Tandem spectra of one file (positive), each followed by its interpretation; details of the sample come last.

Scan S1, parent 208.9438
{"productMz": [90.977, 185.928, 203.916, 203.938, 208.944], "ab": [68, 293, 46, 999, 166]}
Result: Reads as inorganic or metal-containing ion. Confidence 0.80. Eluted at 15.8 min.

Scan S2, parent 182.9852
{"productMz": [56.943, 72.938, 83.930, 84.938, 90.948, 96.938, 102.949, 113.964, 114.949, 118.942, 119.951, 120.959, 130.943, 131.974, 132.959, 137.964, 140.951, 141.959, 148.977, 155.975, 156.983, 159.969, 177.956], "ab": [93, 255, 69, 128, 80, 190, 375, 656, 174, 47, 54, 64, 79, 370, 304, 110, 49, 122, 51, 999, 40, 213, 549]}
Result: Reads as inorganic or metal-containing ion. Confidence 0.80. Eluted at 15.9 min.

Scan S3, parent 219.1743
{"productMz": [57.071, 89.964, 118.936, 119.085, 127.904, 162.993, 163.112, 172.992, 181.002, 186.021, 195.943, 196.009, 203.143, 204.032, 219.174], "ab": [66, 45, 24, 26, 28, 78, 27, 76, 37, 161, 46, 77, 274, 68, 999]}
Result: Tentative composition C15H23O+. Eluted at 15.9 min.

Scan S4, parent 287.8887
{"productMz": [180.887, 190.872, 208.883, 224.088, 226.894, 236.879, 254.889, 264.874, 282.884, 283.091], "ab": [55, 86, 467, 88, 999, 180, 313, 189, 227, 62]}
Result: Reads as inorganic or metal-containing ion. Confidence 0.80. Eluted at 15.9 min.

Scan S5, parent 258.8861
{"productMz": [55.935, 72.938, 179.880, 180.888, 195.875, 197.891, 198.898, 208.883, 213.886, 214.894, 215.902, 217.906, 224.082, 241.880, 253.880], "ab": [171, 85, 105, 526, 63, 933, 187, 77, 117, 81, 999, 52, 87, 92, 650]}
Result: Reads as inorganic or metal-containing ion. Confidence 0.80. Eluted at 15.9 min.

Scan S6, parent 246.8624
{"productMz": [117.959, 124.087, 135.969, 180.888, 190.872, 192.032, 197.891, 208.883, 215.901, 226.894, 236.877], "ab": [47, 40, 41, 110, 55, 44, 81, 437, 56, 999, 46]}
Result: Reads as inorganic or metal-containing ion. Confidence 0.80. Eluted at 15.9 min.

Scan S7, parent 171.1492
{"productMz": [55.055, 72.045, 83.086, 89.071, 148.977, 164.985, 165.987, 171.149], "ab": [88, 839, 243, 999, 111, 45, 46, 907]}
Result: Ion C9H19N2O+, likely [M+H]+ of C9H18N2O; structure open. Confidence 0.89. Eluted at 15.9 min.
Peaks:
- 55.055 C4H7+ (C5H12N2O lost)
- 72.045 C3H6NO+ (C6H13N lost)
- 83.086 C6H11+ (C3H8N2O lost)
- 89.071 C3H9N2O+ (C6H10 lost)
- 171.149 C9H19N2O+ precursor
Chance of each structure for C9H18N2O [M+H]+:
- 3-Cyclohexyl-1,1-dimethylurea, CN(C)C(=O)NC1CCCCC1 0.28
- none of these 0.72

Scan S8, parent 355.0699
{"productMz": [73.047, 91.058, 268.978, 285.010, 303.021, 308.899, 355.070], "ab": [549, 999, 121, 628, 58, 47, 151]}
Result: Reads as siloxane background ion. Confidence 0.95. Eluted at 15.9 min.

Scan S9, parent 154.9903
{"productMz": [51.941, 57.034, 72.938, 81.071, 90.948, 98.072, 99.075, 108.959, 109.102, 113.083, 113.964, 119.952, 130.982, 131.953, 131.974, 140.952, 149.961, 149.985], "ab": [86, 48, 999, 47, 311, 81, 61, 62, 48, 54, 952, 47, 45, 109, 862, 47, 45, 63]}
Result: Reads as inorganic or metal-containing ion. Confidence 0.80. Eluted at 16.0 min.

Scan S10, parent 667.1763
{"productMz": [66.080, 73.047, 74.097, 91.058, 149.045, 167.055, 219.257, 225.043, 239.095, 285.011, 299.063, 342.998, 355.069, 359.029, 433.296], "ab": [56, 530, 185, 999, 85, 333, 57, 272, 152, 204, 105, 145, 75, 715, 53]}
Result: Reads as siloxane background ion. Confidence 0.95. Eluted at 16.0 min.

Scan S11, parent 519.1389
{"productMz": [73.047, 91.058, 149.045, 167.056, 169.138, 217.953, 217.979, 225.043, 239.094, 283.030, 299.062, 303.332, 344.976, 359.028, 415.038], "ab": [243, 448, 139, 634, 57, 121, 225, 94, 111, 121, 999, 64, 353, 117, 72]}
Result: Reads as siloxane background ion. Confidence 0.95. Eluted at 16.0 min.

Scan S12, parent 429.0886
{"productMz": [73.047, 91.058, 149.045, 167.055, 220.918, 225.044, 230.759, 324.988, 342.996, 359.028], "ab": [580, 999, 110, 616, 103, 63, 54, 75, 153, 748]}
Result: Reads as siloxane background ion. Confidence 0.95. Eluted at 16.0 min.

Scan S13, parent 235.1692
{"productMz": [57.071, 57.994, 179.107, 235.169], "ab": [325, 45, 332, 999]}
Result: [M+H]+ of C15H22O2; a weak lead is 3,5-Ditert-butyl-4-hydroxybenzaldehyde, CC(C)(C)c1cc(C=O)cc(C(C)(C)C)c1O or something close to it. Confidence 0.58. Eluted at 16.0 min.
Peaks:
- 57.071 C4H9+ (C11H14O2 lost)
- 179.107 C11H15O2+ (C4H8 lost)
- 235.169 C15H23O2+ precursor
Chance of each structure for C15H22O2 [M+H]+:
- 3,5-Ditert-butyl-4-hydroxybenzaldehyde, CC(C)(C)c1cc(C=O)cc(C(C)(C)C)c1O 0.48
- 3,5-Di-tert-butylsalicylaldehyde, CC(C)(C)c1cc(C=O)c(O)c(C(C)(C)C)c1 0.15
- none of these 0.37

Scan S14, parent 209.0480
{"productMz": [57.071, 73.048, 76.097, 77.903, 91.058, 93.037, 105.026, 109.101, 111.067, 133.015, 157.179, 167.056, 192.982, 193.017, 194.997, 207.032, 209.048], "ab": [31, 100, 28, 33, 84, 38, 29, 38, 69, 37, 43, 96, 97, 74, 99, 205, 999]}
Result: Reads as siloxane background ion. Confidence 0.95. Eluted at 16.1 min.

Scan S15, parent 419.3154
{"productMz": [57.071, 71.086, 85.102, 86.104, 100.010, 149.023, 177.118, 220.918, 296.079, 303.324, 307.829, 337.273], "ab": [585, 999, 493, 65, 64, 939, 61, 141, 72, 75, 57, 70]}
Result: Formula candidates: C26H43O4+ (61% of fragment height). If right, neutral C26H42O4, [M+H]+. If C26H43O4+: fragment formulas: 149.023 C8H5O3+, 85.102 C6H13+, 71.086 C5H11+, 57.071 C4H9+. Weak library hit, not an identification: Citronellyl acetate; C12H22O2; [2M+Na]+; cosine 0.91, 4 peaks. Eluted at 16.1 min.

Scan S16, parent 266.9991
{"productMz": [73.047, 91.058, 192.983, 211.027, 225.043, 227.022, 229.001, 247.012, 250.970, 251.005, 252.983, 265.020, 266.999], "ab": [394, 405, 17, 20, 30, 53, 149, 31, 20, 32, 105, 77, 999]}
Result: Reads as metal adduct ion. Confidence 0.59. Eluted at 16.2 min.

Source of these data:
MS platform: Q Exactive HF
This injection: method: C18 reverse phase, positive ESI, Q Exactive HF; run type: pooled QC
Title: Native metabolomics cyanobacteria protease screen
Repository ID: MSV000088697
